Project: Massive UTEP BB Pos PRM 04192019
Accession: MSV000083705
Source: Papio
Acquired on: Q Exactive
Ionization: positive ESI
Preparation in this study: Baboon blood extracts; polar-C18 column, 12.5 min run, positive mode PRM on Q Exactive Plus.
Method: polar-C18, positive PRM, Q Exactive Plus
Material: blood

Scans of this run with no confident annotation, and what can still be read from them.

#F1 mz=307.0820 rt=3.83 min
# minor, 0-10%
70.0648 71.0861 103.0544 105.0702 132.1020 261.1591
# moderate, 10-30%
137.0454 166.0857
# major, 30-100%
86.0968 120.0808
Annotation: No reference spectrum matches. No formula scored well. By mass alone: 105.0702 C8H9+, 103.0544 C8H7+, 86.0968 C5H12N+, 70.0648 C4H8N+. Often a marker: 86.0968 (leucine or isoleucine immonium); isomers are possible.

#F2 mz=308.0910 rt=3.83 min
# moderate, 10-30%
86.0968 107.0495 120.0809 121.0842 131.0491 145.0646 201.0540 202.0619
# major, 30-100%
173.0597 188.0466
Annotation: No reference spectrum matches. Ranked ion formulas (unconfirmed): C10H18N3O6S+ (93% of fragment height). By mass alone: 120.0809 C8H10N+, 86.0968 C5H12N+. Often a marker: 120.0809 (phenylalanine immonium); isomers are possible.

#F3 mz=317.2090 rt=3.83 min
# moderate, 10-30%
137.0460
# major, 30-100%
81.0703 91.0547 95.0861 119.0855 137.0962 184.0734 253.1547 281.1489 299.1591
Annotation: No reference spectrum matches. No formula scored well. By mass alone: 95.0861 C7H11+, 91.0547 C7H7+, 81.0703 C6H9+. Often a marker: 91.0547 (benzyl or tropylium); isomers are possible.

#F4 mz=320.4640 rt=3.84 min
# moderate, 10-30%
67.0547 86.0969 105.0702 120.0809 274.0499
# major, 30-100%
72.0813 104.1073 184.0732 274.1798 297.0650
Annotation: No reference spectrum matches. No formula scored well. By mass alone: 120.0809 C8H10N+, 105.0702 C8H9+, 104.1073 C5H14NO+, 86.0969 C5H12N+, 72.0813 C4H10N+, 67.0547 C5H7+. Often a marker: 120.0809 (phenylalanine immonium), 104.1073 (choline); isomers are possible.

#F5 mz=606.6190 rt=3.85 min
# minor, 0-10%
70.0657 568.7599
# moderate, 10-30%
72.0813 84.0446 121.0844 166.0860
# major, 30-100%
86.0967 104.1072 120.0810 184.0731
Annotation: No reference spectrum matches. No formula scored well. By mass alone: 120.0810 C8H10N+, 104.1072 C5H14NO+, 86.0967 C5H12N+, 84.0446 C4H6NO+, 72.0813 C4H10N+, 70.0657 C4H8N+. Often a marker: 120.0810 (phenylalanine immonium), 104.1072 (choline), 84.0446 (glutamate or glutamine fragment); isomers are possible.

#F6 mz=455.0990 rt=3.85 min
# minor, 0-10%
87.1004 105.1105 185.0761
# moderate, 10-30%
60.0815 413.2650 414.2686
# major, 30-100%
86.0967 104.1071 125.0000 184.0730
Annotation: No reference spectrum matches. No formula scored well. By mass alone: 104.1071 C5H14NO+, 86.0967 C5H12N+, 60.0815 C3H10N+. Often a marker: 104.1071 (choline); isomers are possible.

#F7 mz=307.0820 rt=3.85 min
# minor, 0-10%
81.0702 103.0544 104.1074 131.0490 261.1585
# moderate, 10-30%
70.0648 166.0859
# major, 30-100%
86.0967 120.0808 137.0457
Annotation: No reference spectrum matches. No formula scored well. By mass alone: 103.0544 C8H7+, 86.0967 C5H12N+, 81.0702 C6H9+, 70.0648 C4H8N+. Often a marker: 86.0967 (leucine or isoleucine immonium); isomers are possible.

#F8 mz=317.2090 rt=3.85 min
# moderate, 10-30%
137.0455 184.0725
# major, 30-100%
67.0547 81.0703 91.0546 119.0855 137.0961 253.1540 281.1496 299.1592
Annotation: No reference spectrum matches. No formula scored well. By mass alone: 91.0546 C7H7+, 81.0703 C6H9+, 67.0547 C5H7+. Often a marker: 91.0546 (benzyl or tropylium); isomers are possible.

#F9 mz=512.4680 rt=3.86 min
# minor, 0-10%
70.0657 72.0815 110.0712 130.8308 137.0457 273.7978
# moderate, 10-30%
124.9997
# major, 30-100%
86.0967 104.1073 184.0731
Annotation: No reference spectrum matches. No formula scored well. By mass alone: 104.1073 C5H14NO+, 86.0967 C5H12N+, 72.0815 C4H10N+, 70.0657 C4H8N+. Often a marker: 104.1073 (choline); isomers are possible.

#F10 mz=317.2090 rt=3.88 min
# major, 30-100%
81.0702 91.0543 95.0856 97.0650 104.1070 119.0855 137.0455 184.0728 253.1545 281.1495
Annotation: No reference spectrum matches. No formula scored well. By mass alone: 104.1070 C5H14NO+, 95.0856 C7H11+, 91.0543 C7H7+, 81.0702 C6H9+. Often a marker: 104.1070 (choline), 91.0543 (benzyl or tropylium); isomers are possible.

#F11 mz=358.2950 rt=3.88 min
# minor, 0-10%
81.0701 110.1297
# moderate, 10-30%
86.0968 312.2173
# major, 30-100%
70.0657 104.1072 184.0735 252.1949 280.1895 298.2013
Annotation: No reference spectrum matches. No formula scored well. By mass alone: 104.1072 C5H14NO+, 86.0968 C5H12N+, 81.0701 C6H9+, 70.0657 C4H8N+. Often a marker: 104.1072 (choline), 70.0657 (proline immonium); isomers are possible.

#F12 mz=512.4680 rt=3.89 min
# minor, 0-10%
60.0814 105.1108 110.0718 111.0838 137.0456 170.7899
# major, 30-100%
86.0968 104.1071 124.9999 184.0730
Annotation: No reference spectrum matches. No formula scored well. By mass alone: 104.1071 C5H14NO+, 86.0968 C5H12N+. Often a marker: 104.1071 (choline); isomers are possible.

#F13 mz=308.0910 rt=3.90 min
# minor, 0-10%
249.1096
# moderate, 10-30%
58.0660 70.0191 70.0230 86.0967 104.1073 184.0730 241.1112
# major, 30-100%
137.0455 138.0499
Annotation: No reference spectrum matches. Ranked ion formulas (unconfirmed): C10H18N3O6S+ (76% of fragment height). By mass alone: 104.1073 C5H14NO+, 86.0967 C5H12N+, 58.0660 C3H8N+.

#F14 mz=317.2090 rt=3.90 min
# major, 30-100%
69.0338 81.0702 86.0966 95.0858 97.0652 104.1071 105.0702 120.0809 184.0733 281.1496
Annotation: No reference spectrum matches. No formula scored well. By mass alone: 105.0702 C8H9+, 104.1071 C5H14NO+, 95.0858 C7H11+, 86.0966 C5H12N+, 81.0702 C6H9+. Often a marker: 104.1071 (choline); isomers are possible.

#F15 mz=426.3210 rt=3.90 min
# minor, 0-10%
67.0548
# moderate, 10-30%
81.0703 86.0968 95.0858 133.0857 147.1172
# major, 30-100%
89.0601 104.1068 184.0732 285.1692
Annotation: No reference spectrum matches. No formula scored well. By mass alone: 147.1172 C11H15+, 104.1068 C5H14NO+, 95.0858 C7H11+, 89.0601 C4H9O2+, 86.0968 C5H12N+, 81.0703 C6H9+, 67.0548 C5H7+. Often a marker: 104.1068 (choline), 89.0601 (polyethylene glycol unit); isomers are possible.

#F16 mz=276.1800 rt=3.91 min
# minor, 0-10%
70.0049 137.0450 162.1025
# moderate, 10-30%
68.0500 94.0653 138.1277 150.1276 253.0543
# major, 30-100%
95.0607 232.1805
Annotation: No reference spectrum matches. No formula scored well. By mass alone: 95.0607 C5H7N2+, 94.0653 C6H8N+, 68.0500 C4H6N+.

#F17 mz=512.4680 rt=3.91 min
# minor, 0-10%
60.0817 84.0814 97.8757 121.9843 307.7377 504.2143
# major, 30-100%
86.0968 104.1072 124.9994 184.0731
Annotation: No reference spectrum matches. No formula scored well. By mass alone: 104.1072 C5H14NO+, 86.0968 C5H12N+, 84.0814 C5H10N+, 60.0817 C3H10N+. Often a marker: 104.1072 (choline); isomers are possible.

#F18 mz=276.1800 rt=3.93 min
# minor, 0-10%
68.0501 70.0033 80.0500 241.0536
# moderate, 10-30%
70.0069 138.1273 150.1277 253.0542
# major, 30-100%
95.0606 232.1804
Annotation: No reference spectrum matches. No formula scored well. By mass alone: 95.0606 C5H7N2+, 80.0500 C5H6N+, 68.0501 C4H6N+.

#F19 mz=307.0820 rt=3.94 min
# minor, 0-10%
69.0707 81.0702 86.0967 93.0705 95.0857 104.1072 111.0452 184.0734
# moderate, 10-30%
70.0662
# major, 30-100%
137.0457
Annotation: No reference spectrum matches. No formula scored well. By mass alone: 104.1072 C5H14NO+, 95.0857 C7H11+, 93.0705 C7H9+, 86.0967 C5H12N+, 81.0702 C6H9+, 70.0662 C4H8N+, 69.0707 C5H9+. Often a marker: 70.0662 (proline immonium); isomers are possible.

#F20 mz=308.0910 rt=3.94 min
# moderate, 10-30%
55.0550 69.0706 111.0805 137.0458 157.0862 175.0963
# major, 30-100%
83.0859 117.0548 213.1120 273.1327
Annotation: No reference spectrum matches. No formula scored well. By mass alone: 117.0548 C5H9O3+, 83.0859 C6H11+, 69.0706 C5H9+, 55.0550 C4H7+.

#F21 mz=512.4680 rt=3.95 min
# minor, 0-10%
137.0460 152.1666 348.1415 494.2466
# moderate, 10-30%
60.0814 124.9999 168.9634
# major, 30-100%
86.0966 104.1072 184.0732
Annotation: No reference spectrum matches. No formula scored well. By mass alone: 104.1072 C5H14NO+, 86.0966 C5H12N+, 60.0814 C3H10N+. Often a marker: 104.1072 (choline); isomers are possible.

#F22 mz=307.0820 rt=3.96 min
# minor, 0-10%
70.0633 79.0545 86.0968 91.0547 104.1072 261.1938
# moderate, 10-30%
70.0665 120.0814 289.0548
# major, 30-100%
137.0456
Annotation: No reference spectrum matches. No formula scored well. By mass alone: 120.0814 C8H10N+, 104.1072 C5H14NO+, 91.0547 C7H7+, 86.0968 C5H12N+, 79.0545 C6H7+, 70.0665 C4H8N+. Often a marker: 70.0665 (proline immonium); isomers are possible.

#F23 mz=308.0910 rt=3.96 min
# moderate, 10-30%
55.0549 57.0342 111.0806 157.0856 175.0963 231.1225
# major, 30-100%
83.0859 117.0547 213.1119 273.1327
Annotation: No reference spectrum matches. No formula scored well. By mass alone: 117.0547 C5H9O3+, 83.0859 C6H11+, 57.0342 C3H5O+, 55.0549 C4H7+.

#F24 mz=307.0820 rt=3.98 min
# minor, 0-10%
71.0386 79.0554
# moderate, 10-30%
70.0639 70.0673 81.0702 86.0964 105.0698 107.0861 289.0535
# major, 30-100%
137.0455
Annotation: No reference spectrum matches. No formula scored well. By mass alone: 107.0861 C8H11+, 86.0964 C5H12N+, 81.0702 C6H9+, 79.0554 C6H7+, 70.0639 C4H8N+. Often a marker: 70.0639 (proline immonium); isomers are possible.

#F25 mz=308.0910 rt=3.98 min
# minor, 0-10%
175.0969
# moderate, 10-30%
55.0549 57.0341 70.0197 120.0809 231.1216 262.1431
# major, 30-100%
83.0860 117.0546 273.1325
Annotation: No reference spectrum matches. No formula scored well. By mass alone: 120.0809 C8H10N+, 117.0546 C5H9O3+, 83.0860 C6H11+, 57.0341 C3H5O+, 55.0549 C4H7+. Often a marker: 120.0809 (phenylalanine immonium); isomers are possible.

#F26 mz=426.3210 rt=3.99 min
# moderate, 10-30%
62.0607 81.0703 [C6H9+] 83.0608 93.0452 95.0606 147.1163 [C11H15+] 267.1589 [C15H23O4+]
# major, 30-100%
110.0714 285.1689 [C15H25O5+] 380.2538
Annotation: Best ion formula, uncertain: C24H44NO5+. The call may need more than this one scan. Confidence 0.65.
Chance of each structure for C24H40O5 [M+NH4]+: cholic acid, CC(CCC(=O)O)C1CCC2C3C(O)CC4CC(O)CCC4(C)C3CC(O)C12C (9%) | avicholic acid, CC(CCC(=O)O)C1C(O)CC2C3C(O)CC4CC(O)CCC4(C)C3CCC21C (3%) | none of these (88%)

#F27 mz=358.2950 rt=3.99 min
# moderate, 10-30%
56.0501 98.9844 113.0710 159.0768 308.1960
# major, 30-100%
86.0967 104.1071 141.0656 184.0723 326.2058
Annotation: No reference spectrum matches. No formula scored well. By mass alone: 113.0710 C5H9N2O+, 104.1071 C5H14NO+, 86.0967 C5H12N+, 56.0501 C3H6N+. Often a marker: 104.1071 (choline); isomers are possible.

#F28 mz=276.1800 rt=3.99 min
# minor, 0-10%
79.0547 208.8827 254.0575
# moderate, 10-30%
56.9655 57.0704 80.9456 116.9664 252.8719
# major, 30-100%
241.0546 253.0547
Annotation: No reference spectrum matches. No formula scored well. By mass alone: 79.0547 C6H7+, 57.0704 C4H9+.

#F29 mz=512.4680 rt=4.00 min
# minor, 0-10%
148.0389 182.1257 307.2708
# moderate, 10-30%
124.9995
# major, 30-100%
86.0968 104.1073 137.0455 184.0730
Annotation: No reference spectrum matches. No formula scored well. By mass alone: 104.1073 C5H14NO+, 86.0968 C5H12N+. Often a marker: 104.1073 (choline); isomers are possible.

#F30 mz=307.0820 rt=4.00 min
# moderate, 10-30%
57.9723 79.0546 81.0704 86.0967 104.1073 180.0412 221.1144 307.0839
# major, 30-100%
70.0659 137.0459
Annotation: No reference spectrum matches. No formula scored well. By mass alone: 104.1073 C5H14NO+, 86.0967 C5H12N+, 81.0704 C6H9+, 79.0546 C6H7+, 70.0659 C4H8N+. Often a marker: 104.1073 (choline), 86.0967 (leucine or isoleucine immonium), 70.0659 (proline immonium); isomers are possible.
